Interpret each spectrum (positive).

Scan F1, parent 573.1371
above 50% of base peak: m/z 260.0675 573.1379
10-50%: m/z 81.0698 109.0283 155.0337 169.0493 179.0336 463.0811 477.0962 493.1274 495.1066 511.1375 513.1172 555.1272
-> Likely Xanthoquinodin A1, COC(=O)C12Oc3cc4c(c(O)c3C(O)=C1C(=O)CCC2O)C1C=CC2(C4)C(=O)c3cc(C)cc(O)c3C(O)=C2C1=O or a close isomer (C31H24O11, [M+H]+). Retention time: 9.1 min.
Fragment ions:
m/z 573.1379 C31H25O11+ (precursor)
m/z 555.1272 C31H23O10+ (loss of H2O)
m/z 513.1172 C29H21O9+ (loss of C2H4O2)
m/z 511.1375 C30H23O8+ (loss of CH2O3)
m/z 495.1066 C29H19O8+ (loss of C2H6O3)
m/z 493.1274 C30H21O7+ (loss of CH4O4)
m/z 477.0962 C29H17O7+ (loss of C2H8O4)
m/z 463.0811 C28H15O7+ (loss of C3H10O4)
m/z 260.0675 C14H12O5+•
m/z 179.0336 C9H7O4+
m/z 169.0493 C8H9O4+
m/z 155.0337 C7H7O4+
m/z 109.0283 C6H5O2+
m/z 81.0698 C6H9+
Structure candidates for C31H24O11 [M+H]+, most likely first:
Xanthoquinodin A1, COC(=O)C12Oc3cc4c(c(O)c3C(O)=C1C(=O)CCC2O)C1C=CC2(C4)C(=O)c3cc(C)cc(O)c3C(O)=C2C1=O, p=0.31
Xanthoquinodin B9, COC(=O)C12Oc3c(c(O)cc4c3C3C=CC5(C4)C(=O)c4cc(C)cc(O)c4C(O)=C5C3=O)C(O)=C1C(=O)CCC2O, p=0.05
none of these, p=0.64

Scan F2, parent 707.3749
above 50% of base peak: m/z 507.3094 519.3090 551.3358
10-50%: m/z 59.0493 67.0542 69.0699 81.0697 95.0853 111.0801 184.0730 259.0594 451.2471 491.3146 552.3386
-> Low-mass fragments fit 111.0801 C7H11O+, 95.0853 C7H11+, 81.0697 C6H9+, 69.0699 C5H9+, 67.0542 C5H7+, 59.0493 C3H7O+. Tentative formulas, best first: C39H56NaO10+ (96% of fragment height). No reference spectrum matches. Retention time: 9.2 min.

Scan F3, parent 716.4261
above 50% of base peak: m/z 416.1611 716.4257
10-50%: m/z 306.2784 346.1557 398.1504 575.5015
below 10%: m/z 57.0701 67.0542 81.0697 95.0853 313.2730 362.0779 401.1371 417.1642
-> Low-mass fragments fit 95.0853 C7H11+, 81.0697 C6H9+, 67.0542 C5H7+, 57.0701 C4H9+. No formula scored well. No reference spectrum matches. Retention time: 8.9 min.

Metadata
Source: Alternaria
MS platform: Q Exactive
Sample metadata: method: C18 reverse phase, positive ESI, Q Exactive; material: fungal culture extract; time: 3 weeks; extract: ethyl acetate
Dataset: Chemical and Genetic Fungal Diversity
MassIVE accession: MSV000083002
